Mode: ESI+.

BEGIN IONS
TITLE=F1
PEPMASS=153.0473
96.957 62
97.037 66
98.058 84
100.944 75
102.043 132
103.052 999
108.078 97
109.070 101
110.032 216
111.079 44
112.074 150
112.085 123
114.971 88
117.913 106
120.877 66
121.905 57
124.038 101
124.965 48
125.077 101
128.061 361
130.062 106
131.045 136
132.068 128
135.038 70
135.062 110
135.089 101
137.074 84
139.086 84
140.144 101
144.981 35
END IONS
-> Not annotated. RT 101 s.

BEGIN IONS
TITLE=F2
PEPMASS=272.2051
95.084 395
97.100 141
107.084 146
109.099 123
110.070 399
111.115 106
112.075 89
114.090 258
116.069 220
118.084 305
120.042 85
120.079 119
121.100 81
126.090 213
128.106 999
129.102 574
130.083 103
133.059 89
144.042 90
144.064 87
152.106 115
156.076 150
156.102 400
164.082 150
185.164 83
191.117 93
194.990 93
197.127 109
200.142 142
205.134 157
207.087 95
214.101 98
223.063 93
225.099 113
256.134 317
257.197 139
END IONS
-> Low-mass fragments fit 111.115 C8H15+, 97.100 C7H13+. RT 305 s.

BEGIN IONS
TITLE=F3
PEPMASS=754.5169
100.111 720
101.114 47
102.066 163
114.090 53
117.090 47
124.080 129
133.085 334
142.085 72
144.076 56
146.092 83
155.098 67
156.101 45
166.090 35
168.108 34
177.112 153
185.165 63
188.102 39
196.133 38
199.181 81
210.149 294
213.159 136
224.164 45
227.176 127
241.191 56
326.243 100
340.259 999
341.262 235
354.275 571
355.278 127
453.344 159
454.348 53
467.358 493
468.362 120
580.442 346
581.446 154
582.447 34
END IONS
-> Low-mass fragments fit 100.111 C6H14N+. Ranked ion formulas (unconfirmed): C43H73NNaO8+ (score 0.10, explains 93%). RT 465 s.

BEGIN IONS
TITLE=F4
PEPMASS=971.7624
100.112 191 C6H14N+
102.067 272
113.058 282
115.071 159
117.089 438
124.080 339
133.085 731
134.089 244
144.077 431
147.113 530 C6H15N2O2+
157.122 191 C9H17O2+
168.106 258
177.112 706
182.006 148 C7H4NO5+
193.122 148 C12H17O2+
195.092 148 C13H11N2+
201.112 180
210.117 321 C5H16N5O4+
211.150 247
213.161 155
219.123 148
232.128 318 C9H18N3O4+
288.820 145
312.292 184
326.244 597
327.251 194
340.259 265
354.273 279
439.327 484
486.388 999
487.392 530
530.360 339
640.333 180
665.480 148 C31H65N6O9+
689.864 145
727.405 148
END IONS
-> Likely formula C26H51N3O5 ([2M+H]+, ion C52H103N6O10+). This ion alone may not settle the call. Confidence 0.81. RT 530 s.

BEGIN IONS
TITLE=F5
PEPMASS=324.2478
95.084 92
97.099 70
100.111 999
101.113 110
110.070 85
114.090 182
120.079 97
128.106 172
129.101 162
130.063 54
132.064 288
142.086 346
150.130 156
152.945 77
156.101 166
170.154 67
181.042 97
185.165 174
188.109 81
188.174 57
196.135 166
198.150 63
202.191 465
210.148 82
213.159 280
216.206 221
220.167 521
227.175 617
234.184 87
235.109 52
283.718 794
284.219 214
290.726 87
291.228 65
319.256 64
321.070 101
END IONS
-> Low-mass fragments fit 132.064 C5H10NO3+, 100.111 C6H14N+, 97.099 C7H13+. RT 326 s.

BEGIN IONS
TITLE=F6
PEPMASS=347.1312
95.059 999 C5H7N2+
96.066 158
105.000 69
105.069 42 C8H9+
107.059 32
109.027 49 C6H5O2+
110.070 120 C5H8N3+
112.086 241 C5H10N3+
122.070 83 C6H8N3+
126.056 38
128.081 678 C5H10N3O+
129.084 51
130.063 64 C9H8N+
133.031 214
133.074 31
136.037 29
136.086 130 C7H10N3+
137.022 983 C7H5O3+
137.092 28
138.026 55
138.064 111 C6H8N3O+
138.100 28
149.094 72 C10H13O+
150.102 55 C8H12N3+
192.066 63 C10H10NO3+
197.099 49
211.118 945 C9H15N4O2+
212.120 112
213.125 33
220.060 191 C11H10NO4+
221.096 90
303.098 28
325.202 91
326.206 40
333.148 46
347.135 268 precursor
END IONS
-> Likely formula C16H18N4O5 ([M+H]+, ion C16H19N4O5+). Likely class: Carboxylic acids and derivatives. Confidence 0.88. RT 223 s.
Possible structures for C16H18N4O5 [M+H]+ (probability): CC1OC(c2cccc(O)c2O)=NC1C(=O)N(O)CCc1c[nH]cn1, p=30% | OPV, CC1ON(CCc2cnc[nH]2)C(=O)C1NC(=O)c1cccc(O)c1O, p=23% | something else, p=47%

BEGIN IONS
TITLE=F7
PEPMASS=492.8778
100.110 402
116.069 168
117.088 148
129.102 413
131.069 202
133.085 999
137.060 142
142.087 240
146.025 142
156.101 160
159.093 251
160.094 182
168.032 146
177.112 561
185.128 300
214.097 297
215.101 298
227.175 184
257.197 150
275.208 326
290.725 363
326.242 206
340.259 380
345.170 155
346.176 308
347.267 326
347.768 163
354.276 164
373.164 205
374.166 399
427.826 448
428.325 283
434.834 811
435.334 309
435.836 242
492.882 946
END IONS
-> Low-mass fragments fit 116.069 C5H10NO2+, 100.110 C6H14N+. RT 369 s.

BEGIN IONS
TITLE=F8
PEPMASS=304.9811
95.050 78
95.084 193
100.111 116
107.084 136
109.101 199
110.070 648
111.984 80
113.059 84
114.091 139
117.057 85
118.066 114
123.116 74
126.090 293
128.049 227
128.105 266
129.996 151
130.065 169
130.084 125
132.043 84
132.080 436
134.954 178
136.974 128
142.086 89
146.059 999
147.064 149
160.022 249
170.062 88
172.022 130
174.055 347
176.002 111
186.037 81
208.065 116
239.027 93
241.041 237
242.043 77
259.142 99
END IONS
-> Low-mass fragments fit 100.111 C6H14N+. RT 299 s.

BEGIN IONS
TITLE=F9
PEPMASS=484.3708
95.084 28
129.101 250 C6H13N2O+
130.085 630 C6H12NO2+
131.089 36
147.112 999 C6H15N2O2+
148.115 64
260.197 79
292.263 48 C19H34NO+
310.273 390 C19H36NO2+
311.277 70
338.269 52 C20H36NO3+
484.374 704 precursor
END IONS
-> Likely formula C26H49N3O5 ([M+H]+, ion C26H50N3O5+). Confidence 0.85. RT 494 s.

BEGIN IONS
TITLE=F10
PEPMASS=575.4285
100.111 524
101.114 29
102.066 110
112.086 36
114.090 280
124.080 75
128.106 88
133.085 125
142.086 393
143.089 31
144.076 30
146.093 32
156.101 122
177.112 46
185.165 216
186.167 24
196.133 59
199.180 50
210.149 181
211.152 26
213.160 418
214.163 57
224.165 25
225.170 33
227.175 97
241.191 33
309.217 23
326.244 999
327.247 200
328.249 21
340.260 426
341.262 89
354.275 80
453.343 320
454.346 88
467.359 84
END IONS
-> Likely formula C32H55N5O4 ([M+H]+, ion C32H56N5O4+). Likely class: Carboxylic acids and derivatives. The selected precursor is its M+1 isotope peak. Confidence 0.88. RT 464 s.

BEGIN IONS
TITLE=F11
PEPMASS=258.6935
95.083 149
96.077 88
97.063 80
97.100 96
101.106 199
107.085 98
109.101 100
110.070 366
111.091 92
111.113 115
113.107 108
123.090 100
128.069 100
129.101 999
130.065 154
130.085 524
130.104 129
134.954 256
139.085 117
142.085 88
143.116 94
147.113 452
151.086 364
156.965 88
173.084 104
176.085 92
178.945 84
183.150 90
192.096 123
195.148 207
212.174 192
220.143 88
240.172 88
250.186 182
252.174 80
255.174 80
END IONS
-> Not annotated. RT 431 s.

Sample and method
Species: Photorhabdus or Xenorhabdus
Mass spectrometer: impact
Preparation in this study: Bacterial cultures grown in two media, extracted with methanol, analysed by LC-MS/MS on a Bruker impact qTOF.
Material: bacterial culture extract
Extract: methanol
Method: Bruker impact qTOF LC-MS/MS
Title: PhotoXeno Thai screen
